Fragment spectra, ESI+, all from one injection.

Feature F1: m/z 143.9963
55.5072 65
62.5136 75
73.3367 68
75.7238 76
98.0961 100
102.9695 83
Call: Likely inorganic or metal-containing ion. A better scan would help confirm this. Retention 699 s. CE 35.

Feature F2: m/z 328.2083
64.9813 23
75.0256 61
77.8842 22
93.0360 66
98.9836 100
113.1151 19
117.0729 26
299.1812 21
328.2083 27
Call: Composition C13H26N7O3+; not identified further. A better scan would help confirm this. Some main peaks are unassigned, so the spectrum may be mixed. The spectrum may be mixed. Retention 702 s. CE 35.

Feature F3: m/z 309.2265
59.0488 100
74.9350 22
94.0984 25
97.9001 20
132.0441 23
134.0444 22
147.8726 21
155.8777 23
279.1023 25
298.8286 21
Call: Best ion formula, uncertain: C15H33O6+. A better scan would help confirm this. Some main peaks are unassigned, so the spectrum may be mixed. Retention 706 s. CE 35.

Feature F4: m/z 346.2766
75.0257 86 C3H7S+
77.9926 20
93.0362 69 C3H9OS+
113.0344 19
116.0521 24 C5H10NS+
117.0725 55 C6H13S+
153.8223 19
286.2193 28 C16H32NOS+ (C3H8O lost)
304.2294 100 C16H34NO2S+ (C3H6 lost)
317.3304 19
Call: Best ion formula, uncertain: C19H40NO2S+. A better scan would help confirm this. Retention 707 s. CE 35.

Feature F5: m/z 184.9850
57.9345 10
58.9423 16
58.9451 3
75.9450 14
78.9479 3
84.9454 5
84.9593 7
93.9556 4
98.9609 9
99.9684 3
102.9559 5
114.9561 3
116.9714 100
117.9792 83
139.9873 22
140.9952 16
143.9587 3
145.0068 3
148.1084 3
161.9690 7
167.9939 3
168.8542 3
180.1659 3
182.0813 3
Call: Likely inorganic or metal-containing ion. Retention 707 s. CE 35.

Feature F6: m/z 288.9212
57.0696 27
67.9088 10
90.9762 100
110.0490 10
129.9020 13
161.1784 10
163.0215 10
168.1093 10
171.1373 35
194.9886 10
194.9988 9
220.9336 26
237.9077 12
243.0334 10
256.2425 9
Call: Unknown. Retention 707 s. CE 35.

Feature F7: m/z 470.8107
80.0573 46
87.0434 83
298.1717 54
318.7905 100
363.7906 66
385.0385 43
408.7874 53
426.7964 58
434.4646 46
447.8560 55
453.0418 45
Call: Likely inorganic or metal-containing ion. A better scan would help confirm this. Retention 707 s. CE 35.

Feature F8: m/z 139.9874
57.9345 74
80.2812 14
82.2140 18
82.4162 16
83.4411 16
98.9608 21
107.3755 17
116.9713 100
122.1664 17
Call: Likely inorganic or metal-containing ion. Retention 707 s. CE 35.

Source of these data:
Organism or sample type: Homo sapiens
Mass spectrometer: Obitrap ID-X Tribrid
Method: HILIC, positive ESI, metabolomics
Clinical group: deceased body donor
Material: tibial bone
Decomposition stage: Fresh
Time: 2-10 days (fresh, pre-placement)
Study: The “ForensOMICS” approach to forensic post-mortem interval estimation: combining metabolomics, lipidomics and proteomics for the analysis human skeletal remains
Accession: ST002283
